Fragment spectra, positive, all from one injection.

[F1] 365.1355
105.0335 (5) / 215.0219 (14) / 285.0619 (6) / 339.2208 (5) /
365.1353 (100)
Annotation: Tentative composition C20H22NaO5+. A better scan would help confirm this. tR 278 s.

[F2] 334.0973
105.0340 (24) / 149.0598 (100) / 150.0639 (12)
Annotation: No formula scored well. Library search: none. tR 284 s.

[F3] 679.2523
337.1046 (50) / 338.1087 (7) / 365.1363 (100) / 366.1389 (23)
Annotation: Ranked ion formulas (unconfirmed): C33H43O15+, score 0.08. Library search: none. tR 292 s.

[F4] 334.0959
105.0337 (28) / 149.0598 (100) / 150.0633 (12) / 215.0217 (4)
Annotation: No formula scored well. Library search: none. tR 319 s.

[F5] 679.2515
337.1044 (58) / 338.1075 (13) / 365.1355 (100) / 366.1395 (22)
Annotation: Ranked ion formulas (unconfirmed): C40H39O10+, score 0.13. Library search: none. tR 325 s.

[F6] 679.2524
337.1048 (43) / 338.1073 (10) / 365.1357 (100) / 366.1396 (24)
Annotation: [2M+Na]+ of C19H20O5; best candidate, uncertain: 2-(2-benzoyloxyethoxy)ethyl 4-methylbenzoate, Cc1ccc(C(=O)OCCOCCOC(=O)c2ccccc2)cc1. Class: Benzene and substituted derivatives. Another ion of the same compound would help confirm this. tR 388 s.

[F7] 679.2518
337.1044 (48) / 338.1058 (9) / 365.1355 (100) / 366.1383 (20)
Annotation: Ranked ion formulas (unconfirmed): C40H39O10+, score 0.13. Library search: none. tR 419 s.

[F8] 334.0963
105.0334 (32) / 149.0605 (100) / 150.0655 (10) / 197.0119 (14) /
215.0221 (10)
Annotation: Ranked ion formulas (unconfirmed): C11H21NNaO7S+, score 0.13; C16H17ClN3O3+, score 0.12. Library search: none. tR 428 s.

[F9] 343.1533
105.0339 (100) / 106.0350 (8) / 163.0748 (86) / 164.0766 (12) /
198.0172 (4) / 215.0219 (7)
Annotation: [M+H]+ of C20H22O5; best candidate, uncertain: Di(propylene glycol) dibenzoate, CC(COCC(C)OC(=O)c1ccccc1)OC(=O)c1ccccc1. Class: Benzene and substituted derivatives. tR 430 s.
Peaks:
- m/z 163.0748 C10H11O2+
- m/z 105.0339 C7H5O+
Ranked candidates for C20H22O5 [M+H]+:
- Di(propylene glycol) dibenzoate, CC(COCC(C)OC(=O)c1ccccc1)OC(=O)c1ccccc1: 0.60
- 2-(2-benzoyloxypropoxy)propyl benzoate, CC(COC(=O)c1ccccc1)OCC(C)OC(=O)c1ccccc1: 0.11
- 3-(3-benzoyloxypropoxy)propyl benzoate, O=C(OCCCOCCCOC(=O)c1ccccc1)c1ccccc1: 0.10
- 2-(1-benzoyloxypropan-2-yloxy)propyl benzoate, CC(COC(=O)c1ccccc1)OC(C)COC(=O)c1ccccc1: 0.09
- none of these: 0.10

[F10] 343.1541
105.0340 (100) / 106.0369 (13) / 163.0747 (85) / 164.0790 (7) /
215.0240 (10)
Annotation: [M+H]+ of C20H22O5; best candidate, uncertain: Di(propylene glycol) dibenzoate, CC(COCC(C)OC(=O)c1ccccc1)OC(=O)c1ccccc1. Class: Benzene and substituted derivatives. tR 431 s.
Peaks:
- m/z 163.0747 C10H11O2+
- m/z 105.0340 C7H5O+
Ranked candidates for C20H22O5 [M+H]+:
- Di(propylene glycol) dibenzoate, CC(COCC(C)OC(=O)c1ccccc1)OC(=O)c1ccccc1: 0.60
- 2-(2-benzoyloxypropoxy)propyl benzoate, CC(COC(=O)c1ccccc1)OCC(C)OC(=O)c1ccccc1: 0.11
- 3-(3-benzoyloxypropoxy)propyl benzoate, O=C(OCCCOCCCOC(=O)c1ccccc1)c1ccccc1: 0.10
- 2-(1-benzoyloxypropan-2-yloxy)propyl benzoate, CC(COC(=O)c1ccccc1)OC(C)COC(=O)c1ccccc1: 0.09
- none of these: 0.10

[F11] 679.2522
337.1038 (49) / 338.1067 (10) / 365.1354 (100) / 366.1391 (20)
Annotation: Ranked ion formulas (unconfirmed): C40H39O10+, score 0.17. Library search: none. tR 451 s.

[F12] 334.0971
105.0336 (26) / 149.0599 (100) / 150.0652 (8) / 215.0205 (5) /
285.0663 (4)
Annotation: No formula scored well. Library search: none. tR 496 s.

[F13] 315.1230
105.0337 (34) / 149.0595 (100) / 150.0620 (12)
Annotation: [M+H]+ of C18H18O5; probably Diethylene glycol dibenzoate, O=C(OCCOCCOC(=O)c1ccccc1)c1ccccc1 or a near isomer. tR 524 s.
Peaks:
- m/z 149.0595 C9H9O2+
- m/z 105.0337 C7H5O+
Ranked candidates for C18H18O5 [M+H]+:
- Diethylene glycol dibenzoate, O=C(OCCOCCOC(=O)c1ccccc1)c1ccccc1: 0.42
- none of these: 0.58

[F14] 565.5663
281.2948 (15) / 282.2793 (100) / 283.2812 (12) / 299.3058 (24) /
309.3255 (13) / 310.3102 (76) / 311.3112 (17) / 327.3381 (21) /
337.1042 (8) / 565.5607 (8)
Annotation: [M+H]+ of C36H72N2O2; probably N-[2-(hexadecanoylamino)ethyl]octadecanamide, CCCCCCCCCCCCCCCCCC(=O)NCCNC(=O)CCCCCCCCCCCCCCC or a near isomer. Class: Fatty Acyls. tR 560 s.
Peaks:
- m/z 327.3381 C20H43N2O+
- m/z 310.3102 C20H40NO+
- m/z 309.3255 C20H41N2+
- m/z 299.3058 C18H39N2O+
- m/z 282.2793 C18H36NO+
- m/z 281.2948 C18H37N2+
Ranked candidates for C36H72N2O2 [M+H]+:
- N-[2-(hexadecanoylamino)ethyl]octadecanamide, CCCCCCCCCCCCCCCCCC(=O)NCCNC(=O)CCCCCCCCCCCCCCC: 0.73
- none of these: 0.27

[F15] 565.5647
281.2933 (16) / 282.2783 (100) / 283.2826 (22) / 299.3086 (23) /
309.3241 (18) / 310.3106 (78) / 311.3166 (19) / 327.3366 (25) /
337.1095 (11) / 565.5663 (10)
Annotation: [M+H]+ of C36H72N2O2; probably N-[2-(hexadecanoylamino)ethyl]octadecanamide, CCCCCCCCCCCCCCCCCC(=O)NCCNC(=O)CCCCCCCCCCCCCCC or a near isomer. Class: Fatty Acyls. tR 561 s.
Peaks:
- m/z 565.5663 precursor
- m/z 327.3366 C20H43N2O+
- m/z 310.3106 C20H40NO+
- m/z 309.3241 C20H41N2+
- m/z 299.3086 C18H39N2O+
- m/z 282.2783 C18H36NO+
- m/z 281.2933 C18H37N2+
Ranked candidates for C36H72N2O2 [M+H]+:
- N-[2-(hexadecanoylamino)ethyl]octadecanamide, CCCCCCCCCCCCCCCCCC(=O)NCCNC(=O)CCCCCCCCCCCCCCC: 0.73
- none of these: 0.27

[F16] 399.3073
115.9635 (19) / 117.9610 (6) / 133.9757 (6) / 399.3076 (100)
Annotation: Tentative composition C28H40Na+. Another ion of the same compound would help confirm this. tR 593 s.

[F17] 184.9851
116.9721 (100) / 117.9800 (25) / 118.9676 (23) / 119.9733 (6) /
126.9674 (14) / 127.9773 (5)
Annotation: Likely inorganic or metal-containing ion. tR 619 s.

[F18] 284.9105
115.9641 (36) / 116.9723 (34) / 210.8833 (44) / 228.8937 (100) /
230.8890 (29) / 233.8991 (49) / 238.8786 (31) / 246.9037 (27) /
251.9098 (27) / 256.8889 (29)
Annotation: Likely inorganic or metal-containing ion. tR 628 s.

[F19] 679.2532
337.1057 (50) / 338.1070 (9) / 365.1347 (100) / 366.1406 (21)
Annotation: Ranked ion formulas (unconfirmed): C40H39O10+, score 0.17; C29H43O18+, score 0.10. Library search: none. tR 640 s.

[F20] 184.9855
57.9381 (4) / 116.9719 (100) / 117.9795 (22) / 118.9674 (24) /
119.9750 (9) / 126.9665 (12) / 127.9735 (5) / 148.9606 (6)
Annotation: Likely inorganic or metal-containing ion. tR 643 s.

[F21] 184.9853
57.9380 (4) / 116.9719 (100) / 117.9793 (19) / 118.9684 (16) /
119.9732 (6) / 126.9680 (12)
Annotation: Likely inorganic or metal-containing ion. tR 650 s.

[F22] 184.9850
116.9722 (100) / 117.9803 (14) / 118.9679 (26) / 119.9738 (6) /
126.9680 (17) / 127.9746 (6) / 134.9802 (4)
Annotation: Likely inorganic or metal-containing ion. tR 657 s.

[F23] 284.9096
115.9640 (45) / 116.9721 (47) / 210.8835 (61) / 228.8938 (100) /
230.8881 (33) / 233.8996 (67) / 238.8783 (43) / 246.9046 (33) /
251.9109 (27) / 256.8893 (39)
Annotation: Likely inorganic or metal-containing ion. tR 660 s.

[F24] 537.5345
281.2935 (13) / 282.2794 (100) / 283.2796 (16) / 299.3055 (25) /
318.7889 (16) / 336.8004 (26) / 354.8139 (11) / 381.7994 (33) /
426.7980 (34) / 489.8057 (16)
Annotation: [M+H]+ of C34H68N2O2; a weak lead is N-[2-(hexadecanoylamino)ethyl]hexadecanamide, CCCCCCCCCCCCCCCC(=O)NCCNC(=O)CCCCCCCCCCCCCCC or something close to it. Much of the strong signal is not assigned to this ion. tR 682 s.

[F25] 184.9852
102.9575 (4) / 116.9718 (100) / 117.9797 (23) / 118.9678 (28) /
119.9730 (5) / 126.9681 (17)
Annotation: Likely inorganic or metal-containing ion. tR 688 s.

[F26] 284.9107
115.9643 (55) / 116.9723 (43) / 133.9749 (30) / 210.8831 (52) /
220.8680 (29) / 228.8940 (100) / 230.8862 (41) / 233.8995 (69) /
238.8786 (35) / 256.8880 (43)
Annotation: Likely inorganic or metal-containing ion. tR 693 s.

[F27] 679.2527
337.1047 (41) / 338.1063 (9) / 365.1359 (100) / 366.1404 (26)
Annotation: Ranked ion formulas (unconfirmed): C40H39O10+, score 0.14. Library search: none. tR 705 s.

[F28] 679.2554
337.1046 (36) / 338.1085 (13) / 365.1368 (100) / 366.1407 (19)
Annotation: Ranked ion formulas (unconfirmed): C28H43N2O17+, score 0.08. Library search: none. tR 720 s.

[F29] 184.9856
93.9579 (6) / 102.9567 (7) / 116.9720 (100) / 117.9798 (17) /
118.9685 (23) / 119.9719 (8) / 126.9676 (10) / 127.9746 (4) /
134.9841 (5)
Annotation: Likely inorganic or metal-containing ion. tR 721 s.

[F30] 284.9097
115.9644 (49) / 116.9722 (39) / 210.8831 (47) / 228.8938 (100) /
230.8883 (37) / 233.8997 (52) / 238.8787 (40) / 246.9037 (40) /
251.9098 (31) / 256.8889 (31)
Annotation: Likely inorganic or metal-containing ion. tR 724 s.

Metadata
Acquired on: maXis
Run type: blank
Method: C18 RP-UPLC maXis Impact positive mode
Keywords: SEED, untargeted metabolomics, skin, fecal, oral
